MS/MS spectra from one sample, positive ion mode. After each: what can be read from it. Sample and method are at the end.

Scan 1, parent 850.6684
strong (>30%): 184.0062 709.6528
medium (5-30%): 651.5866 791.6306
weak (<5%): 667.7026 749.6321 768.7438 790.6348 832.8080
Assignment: Ion formula probably C50H93NO7P+. This scan alone may not settle the call. Elutes at 3692 s.

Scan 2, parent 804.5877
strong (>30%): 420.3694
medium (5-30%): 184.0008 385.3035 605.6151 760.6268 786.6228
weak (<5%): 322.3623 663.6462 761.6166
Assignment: Composition C47H83NO7P+; not identified further. This scan alone may not settle the call. Elutes at 3634 s.

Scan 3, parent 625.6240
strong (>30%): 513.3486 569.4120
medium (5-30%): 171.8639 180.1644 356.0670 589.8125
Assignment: Likely inorganic or metal-containing ion. This scan alone may not settle the call. Estimated probability 0.78. Elutes at 3625 s.

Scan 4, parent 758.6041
strong (>30%): 184.0735 [C5H15NO4P+]
medium (5-30%): 97.1011 [C7H13+] 340.2933 367.3191 368.3248 393.3369 [C25H45O3+] 394.3402 395.3431
weak (<5%): 95.0855 [C7H11+] 109.1012 111.1169 121.1013 125.0000 339.2900 341.2958 365.2671 366.3080 369.3275 617.5870
Assignment: Ion formula probably C43H85NO7P+. Class: Glycerophospholipids. Estimated probability 0.81. Elutes at 3665 s.

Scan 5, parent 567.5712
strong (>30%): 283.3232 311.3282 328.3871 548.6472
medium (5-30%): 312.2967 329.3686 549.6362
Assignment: Ion formula probably C36H73N2O2+. What was isolated is the M+2 isotope of that ion. Elutes at 3620 s.

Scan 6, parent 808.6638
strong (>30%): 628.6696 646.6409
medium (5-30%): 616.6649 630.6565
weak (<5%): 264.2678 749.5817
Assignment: Composition C48H90NO8+; not identified further. This scan alone may not settle the call. Elutes at 3629 s.

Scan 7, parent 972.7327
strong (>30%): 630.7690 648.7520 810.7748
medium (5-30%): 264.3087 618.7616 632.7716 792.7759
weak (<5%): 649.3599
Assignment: Composition C54H102NO13+; not identified further. This scan alone may not settle the call. Elutes at 3700 s.

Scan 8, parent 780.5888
strong (>30%): 420.3605 [C23H51NO3P+]
medium (5-30%): 361.3014 392.3168 [C24H42NO3+] 762.6179
weak (<5%): 389.3224 639.6190 736.6274 737.5972
Assignment: Composition C45H83NO7P+; not identified further. Class: Glycerophospholipids. This scan alone may not settle the call. Estimated probability 0.97. Elutes at 3697 s.

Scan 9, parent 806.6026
strong (>30%): 184.0736 [C5H15NO4P+] 415.3214 [C27H43O3+]
medium (5-30%): 91.0541 [C7H7+] 93.0697 [C7H9+] 95.0854 [C7H11+] 105.0699 [C8H9+] 107.0855 [C8H11+] 109.1012 [C8H13+] 117.0700 [C9H9+] 119.0857 [C9H11+] 121.1013 [C9H13+] 125.0000 [C2H6O4P+] 131.0857 [C10H11+] 133.1014 [C10H13+] 145.1015 [C11H13+] 185.0773 294.3159 [C20H40N+] 389.3055 [C25H41O3+] 392.2928 [C20H43NO4P+]
weak (<5%): 135.1170 [C10H15+] 147.1172 [C11H15+] 159.1171 161.1328 320.3312 322.3473 323.3507 386.2777 387.2809
Assignment: Ion formula probably C47H85NO7P+. Estimated probability 0.69. Elutes at 3645 s.

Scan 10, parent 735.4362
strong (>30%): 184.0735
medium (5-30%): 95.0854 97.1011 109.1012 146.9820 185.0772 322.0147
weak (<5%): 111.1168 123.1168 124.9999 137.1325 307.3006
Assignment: By mass alone: 109.1012 C8H13+, 97.1011 C7H13+, 95.0854 C7H11+. Formula: undetermined. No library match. Elutes at 3676 s.

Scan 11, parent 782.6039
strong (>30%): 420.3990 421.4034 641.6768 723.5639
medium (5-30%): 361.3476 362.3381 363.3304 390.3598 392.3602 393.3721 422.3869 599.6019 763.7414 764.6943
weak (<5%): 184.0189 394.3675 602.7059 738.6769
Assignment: Ion formula probably C45H85NO7P+. This scan alone may not settle the call. Elutes at 3663 s.

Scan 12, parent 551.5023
strong (>30%): 95.0855 [C7H11+] 551.5039 [precursor]
medium (5-30%): 97.1011 [C7H13+] 109.1012 [C8H13+] 123.1170 [C9H15+] 137.1328 [C10H17+] 239.2374 [C16H31O+] 495.2665
weak (<5%): 96.0888 99.0805 110.1046 111.1169 [C8H15+] 124.1205 125.1327 [C9H17+] 139.1484 151.1485 [C11H19+] 165.1642 [C12H21+] 179.1799 211.2055 221.2269 [C16H29+] 240.2409 267.2683 383.1421 439.2042 496.2695
Assignment: Composition C35H67O4+; not identified further. Class: Glycerolipids. Estimated probability 1.00. Elutes at 3664 s.

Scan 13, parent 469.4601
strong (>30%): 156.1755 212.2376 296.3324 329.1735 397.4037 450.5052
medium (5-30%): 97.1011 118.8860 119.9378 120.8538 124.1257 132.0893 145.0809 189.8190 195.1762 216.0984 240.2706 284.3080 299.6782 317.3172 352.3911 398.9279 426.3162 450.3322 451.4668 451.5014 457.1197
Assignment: Ion formula probably C30H61O3+. This scan alone may not settle the call. Elutes at 3680 s.

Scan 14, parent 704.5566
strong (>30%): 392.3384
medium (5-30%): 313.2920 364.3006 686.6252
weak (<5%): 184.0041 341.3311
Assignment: Composition C39H79NO7P+; not identified further. This scan alone may not settle the call. Elutes at 3641 s.

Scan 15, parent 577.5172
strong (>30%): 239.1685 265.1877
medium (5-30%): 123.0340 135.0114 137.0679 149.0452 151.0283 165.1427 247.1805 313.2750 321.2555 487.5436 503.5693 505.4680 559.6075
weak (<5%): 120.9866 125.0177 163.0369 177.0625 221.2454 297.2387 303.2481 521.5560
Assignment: Ion formula probably C37H69O4+. Elutes at 3681 s.

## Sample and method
Organism or sample type: Homo sapiens
Instrument: LTQ Orbitrap Velos
Study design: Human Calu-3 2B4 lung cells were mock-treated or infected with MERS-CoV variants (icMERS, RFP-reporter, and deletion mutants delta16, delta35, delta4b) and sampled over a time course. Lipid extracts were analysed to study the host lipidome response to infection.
Run details: treatment: mock infection; method: lipidomics, positive mode; material: Calu-3 2B4 cells; time: 12 hours
Project: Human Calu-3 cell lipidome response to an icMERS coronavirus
